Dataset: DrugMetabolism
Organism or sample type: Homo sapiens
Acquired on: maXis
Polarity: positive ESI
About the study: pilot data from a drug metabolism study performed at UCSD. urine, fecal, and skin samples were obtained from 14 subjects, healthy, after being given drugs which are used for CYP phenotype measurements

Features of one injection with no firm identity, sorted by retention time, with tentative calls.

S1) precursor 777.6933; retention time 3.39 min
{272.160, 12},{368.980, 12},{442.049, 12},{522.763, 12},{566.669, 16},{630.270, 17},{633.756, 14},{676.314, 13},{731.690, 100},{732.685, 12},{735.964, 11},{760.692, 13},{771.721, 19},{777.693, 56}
Composition C47H94NaO6+; not identified further. A better scan would help confirm this.

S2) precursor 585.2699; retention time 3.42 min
{239.118, 6} C15H15N2O+,{267.114, 10},{285.121, 31},{286.130, 11},{287.140, 17},{299.139, 38},{300.141, 12},{301.156, 7},{457.031, 5},{478.256, 5},{568.249, 25},{569.239, 13} C32H33N4O6+ (loss of CH4),{582.199, 5},{585.270, 100} precursor
Ion formula probably C33H37N4O6+. Class: Tetrapyrroles and derivatives. Estimated probability 0.84.
Candidates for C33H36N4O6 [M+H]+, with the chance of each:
- C=CC1=C(C)C(=O)NC1=Cc1[nH]c(Cc2[nH]c(C=C3NC(=O)C(C)=C3C=C)c(C)c2CCC(=O)O)c(CCC(=O)O)c1C: 8%
- C=Cc1c(O)[nH]c(=Cc2[nH]c(Cc3[nH]c(C=c4[nH]c(O)c(C=C)c4=C)c(C)c3CCC(=O)O)c(CCC(=O)O)c2C)c1=C: 4%
- C=C=c1c(C)c(O)[nH]c1=Cc1[nH]c(Cc2[nH]c(C=c3[nH]c(O)c(C)c3=C=C)c(C)c2CCC(=O)O)c(CCC(=O)O)c1C: 3%
- other: 85%

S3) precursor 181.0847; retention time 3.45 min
{121.026, 4} C7H5O2+ (loss of C3H8O),{135.042, 6} C8H7O2+ (loss of C2H6O),{135.080, 5} C9H11O+ (loss of CH2O2),{139.038, 8} C7H7O3+ (loss of C3H6),{145.052, 16},{152.049, 4},{153.055, 5} C8H9O3+ (loss of C2H4),{155.901, 4},{158.042, 5},{163.075, 22} C10H11O2+ (loss of H2O),{165.091, 5},{167.050, 6},{176.052, 5},{181.085, 100} precursor
Likely formula C10H12O3 ([M+H]+, ion C10H13O3+). Estimated probability 0.82.
Candidates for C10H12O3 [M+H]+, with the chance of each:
- 1-(2,4-Dihydroxyphenyl)-1-butanone, CCCC(=O)c1ccc(O)cc1O: 14%
- 2-methyl-3,6,7,8-tetrahydro-2H-chromene-4,5-dione, CC1CC(=O)C2=C(CCCC2=O)O1: 5%
- 2-(1-hydroxypropyl)-5-methylcyclohexa-2,5-diene-1,4-dione, CCC(O)C1=CC(=O)C(C)=CC1=O: 5%
- other: 76%

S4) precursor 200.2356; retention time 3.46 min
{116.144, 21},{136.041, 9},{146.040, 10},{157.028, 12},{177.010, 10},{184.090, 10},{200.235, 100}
Ion formula probably C13H30N+. A better scan would help confirm this.

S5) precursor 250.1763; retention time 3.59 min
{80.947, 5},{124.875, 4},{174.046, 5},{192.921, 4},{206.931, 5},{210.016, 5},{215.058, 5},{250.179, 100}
Composition C13H25NNaO2+; not identified further. Another ion of the same compound would help confirm this.

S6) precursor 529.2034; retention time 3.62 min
{223.004, 6} C4H8NaO9+,{267.170, 3} C17H24NaO+,{295.039, 3} C11H12NaO8+,{307.172, 10} C14H27O7+,{308.167, 4},{322.929, 5},{353.169, 41} C20H26NaO4+,{354.167, 5},{371.184, 6},{398.081, 3},{405.174, 3},{438.200, 4},{527.616, 5},{529.204, 100} precursor
Ion formula probably C26H34NaO10+. Estimated probability 0.54.

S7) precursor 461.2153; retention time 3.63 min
{176.025, 5},{197.095, 10} C14H13O+,{215.107, 33} C14H15O2+,{243.139, 5} C16H19O2+,{267.175, 38} C19H23O+,{268.182, 9},{285.184, 100} C19H25O2+,{285.231, 5},{286.185, 19},{287.190, 6},{351.196, 4} C23H27O3+,{361.082, 5},{461.214, 17} precursor
Likely formula C25H32O8 ([M+H]+, ion C25H33O8+). Estimated probability 0.83.

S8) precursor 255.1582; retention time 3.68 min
{136.084, 11},{147.115, 8},{167.144, 6},{193.165, 8},{194.859, 6},{195.137, 100} C12H19O2+ (loss of H5NaO2),{196.140, 14},{196.912, 9},{212.973, 8},{245.056, 6}
Composition C12H24NaO4+; not identified further. A better scan would help confirm this. Estimated probability 0.91.

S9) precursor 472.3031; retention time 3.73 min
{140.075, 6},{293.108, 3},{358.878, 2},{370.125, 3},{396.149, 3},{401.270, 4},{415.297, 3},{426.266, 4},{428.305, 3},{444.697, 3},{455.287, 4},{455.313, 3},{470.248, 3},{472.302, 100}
Composition C26H43NNaO5+; not identified further. Another ion of the same compound would help confirm this.

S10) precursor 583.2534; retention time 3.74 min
{77.902, 2},{239.117, 2} C15H15N2O+,{255.113, 2},{279.110, 2},{297.122, 23} C17H17N2O3+,{298.126, 11},{299.136, 8},{300.140, 2},{305.044, 2},{365.174, 2},{460.184, 2} C26H26N3O5+,{511.204, 2},{567.756, 2},{583.254, 100} precursor
Ion formula probably C33H35N4O6+. Estimated probability 0.59.
Candidates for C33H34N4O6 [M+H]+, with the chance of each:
- C=CC1=C(C)C(=O)NC1=Cc1[nH]c(Cc2[nH]c3c(c2CCC(=O)O)C(C)C2=C(C=C)C(=O)NC2=C3)c(CCC(=O)O)c1C: 20%
- other: 80%

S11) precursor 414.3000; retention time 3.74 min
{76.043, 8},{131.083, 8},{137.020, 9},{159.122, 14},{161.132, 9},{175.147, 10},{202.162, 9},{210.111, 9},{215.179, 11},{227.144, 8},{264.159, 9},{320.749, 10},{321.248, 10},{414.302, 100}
Composition C26H40NO3+; not identified further. A better scan would help confirm this.

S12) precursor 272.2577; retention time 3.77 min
{86.062, 8},{109.064, 7} C7H9O+,{182.845, 5},{190.029, 7},{213.086, 5},{229.164, 6},{248.987, 6},{254.131, 5},{254.199, 6},{254.246, 100} C16H32NO+ (loss of H2O),{255.248, 31},{256.251, 6},{272.259, 58} precursor
Composition C16H34NO2+; not identified further. A better scan would help confirm this. Estimated probability 0.96.

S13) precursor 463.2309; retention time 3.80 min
{85.029, 7} C4H5O2+,{141.017, 43} C6H5O4+,{159.026, 13},{179.103, 7},{191.103, 63},{192.110, 18},{205.122, 44} C13H17O2+,{206.126, 10},{217.117, 38},{245.145, 12},{285.184, 8} C19H25O2+,{287.198, 100} C19H27O2+,{288.204, 19},{463.234, 34} precursor
Composition C25H35O8+; not identified further. A better scan would help confirm this. Estimated probability 0.96.

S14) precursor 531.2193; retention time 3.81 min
{159.030, 2} C6H7O5+,{309.185, 5} C21H25O2+,{310.182, 4},{328.122, 2},{355.187, 30} C20H28NaO4+,{356.113, 2},{356.193, 5},{390.400, 2},{485.216, 4} C25H34NaO8+ (loss of CH2O2),{487.230, 2} C25H36NaO8+ (loss of CO2),{494.285, 2},{506.287, 2},{529.332, 2},{531.219, 100} precursor
Ion formula probably C26H36NaO10+. Estimated probability 0.63.

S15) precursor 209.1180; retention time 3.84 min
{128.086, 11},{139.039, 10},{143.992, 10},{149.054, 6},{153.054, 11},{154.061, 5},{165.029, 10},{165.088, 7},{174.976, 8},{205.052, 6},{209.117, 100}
Composition C12H17O3+; not identified further. A better scan would help confirm this.

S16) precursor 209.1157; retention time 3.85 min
{135.029, 4},{135.044, 9} C8H7O2+ (loss of C4H10O),{136.043, 5},{139.040, 10} C7H7O3+ (loss of C5H10),{153.053, 28} C8H9O3+ (loss of C4H8),{154.057, 8},{177.059, 10},{184.951, 3},{209.116, 100} precursor
Likely formula C12H16O3 ([M+H]+, ion C12H17O3+). A better scan would help confirm this. Estimated probability 0.80.

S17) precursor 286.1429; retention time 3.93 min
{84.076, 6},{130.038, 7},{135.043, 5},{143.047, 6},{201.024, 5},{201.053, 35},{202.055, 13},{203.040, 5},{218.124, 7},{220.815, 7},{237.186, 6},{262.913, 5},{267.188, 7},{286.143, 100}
Composition C17H20NO3+; not identified further.

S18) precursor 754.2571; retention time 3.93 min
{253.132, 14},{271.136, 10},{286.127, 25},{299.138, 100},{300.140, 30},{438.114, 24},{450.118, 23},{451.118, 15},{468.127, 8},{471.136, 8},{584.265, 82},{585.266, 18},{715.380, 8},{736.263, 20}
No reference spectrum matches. Ranked ion formulas (unconfirmed): C34H44NO18+ 0.17.

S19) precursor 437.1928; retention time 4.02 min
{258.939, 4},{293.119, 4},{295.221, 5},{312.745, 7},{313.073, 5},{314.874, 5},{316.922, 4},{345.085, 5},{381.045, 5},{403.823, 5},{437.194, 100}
Ion formula probably C24H30NaO6+. Another ion of the same compound would help confirm this.

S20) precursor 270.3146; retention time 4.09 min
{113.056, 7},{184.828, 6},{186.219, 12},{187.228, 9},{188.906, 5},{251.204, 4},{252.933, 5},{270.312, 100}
Ion formula probably C18H40N+.

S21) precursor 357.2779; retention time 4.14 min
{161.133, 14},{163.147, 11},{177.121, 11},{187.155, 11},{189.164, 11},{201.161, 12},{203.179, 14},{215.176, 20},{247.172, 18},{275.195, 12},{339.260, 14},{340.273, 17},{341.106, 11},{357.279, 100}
Ion formula probably C24H37O2+.

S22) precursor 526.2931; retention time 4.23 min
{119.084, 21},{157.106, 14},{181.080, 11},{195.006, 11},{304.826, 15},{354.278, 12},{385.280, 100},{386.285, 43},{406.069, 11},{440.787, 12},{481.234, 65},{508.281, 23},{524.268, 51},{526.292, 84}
Ion formula probably C27H45NO7P+.

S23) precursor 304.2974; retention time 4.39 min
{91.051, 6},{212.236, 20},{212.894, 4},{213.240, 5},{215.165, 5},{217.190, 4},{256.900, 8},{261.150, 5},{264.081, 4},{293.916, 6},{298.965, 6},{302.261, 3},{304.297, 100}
Ion formula probably C21H38N+.

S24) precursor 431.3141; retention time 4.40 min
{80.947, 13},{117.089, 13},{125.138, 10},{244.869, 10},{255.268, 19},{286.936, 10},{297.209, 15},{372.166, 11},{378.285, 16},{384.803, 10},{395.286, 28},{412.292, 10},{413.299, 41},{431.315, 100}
Composition C27H43O4+; not identified further. A better scan would help confirm this.

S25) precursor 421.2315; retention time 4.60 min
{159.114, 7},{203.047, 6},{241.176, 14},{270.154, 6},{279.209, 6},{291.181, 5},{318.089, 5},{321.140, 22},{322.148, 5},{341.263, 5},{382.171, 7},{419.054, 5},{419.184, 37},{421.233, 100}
Composition C18H39NaO7P+; not identified further. A better scan would help confirm this.

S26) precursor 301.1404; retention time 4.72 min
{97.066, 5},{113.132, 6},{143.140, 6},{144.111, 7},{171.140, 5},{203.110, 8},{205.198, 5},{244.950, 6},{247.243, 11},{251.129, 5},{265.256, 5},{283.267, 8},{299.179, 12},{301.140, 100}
Ion formula probably C16H22NaO4+. A better scan would help confirm this.

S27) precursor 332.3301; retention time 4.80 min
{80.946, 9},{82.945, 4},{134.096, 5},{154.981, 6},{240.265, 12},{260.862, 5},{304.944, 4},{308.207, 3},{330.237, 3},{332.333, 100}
Ion formula probably C23H42N+.

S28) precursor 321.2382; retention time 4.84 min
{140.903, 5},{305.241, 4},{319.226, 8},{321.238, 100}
Composition C18H34NaO3+; not identified further. Another ion of the same compound would help confirm this.

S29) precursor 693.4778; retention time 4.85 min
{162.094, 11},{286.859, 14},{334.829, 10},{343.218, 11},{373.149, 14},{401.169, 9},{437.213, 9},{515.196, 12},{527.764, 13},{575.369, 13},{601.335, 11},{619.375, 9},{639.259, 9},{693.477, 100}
Ion formula probably C34H70NaO12+. A better scan would help confirm this.
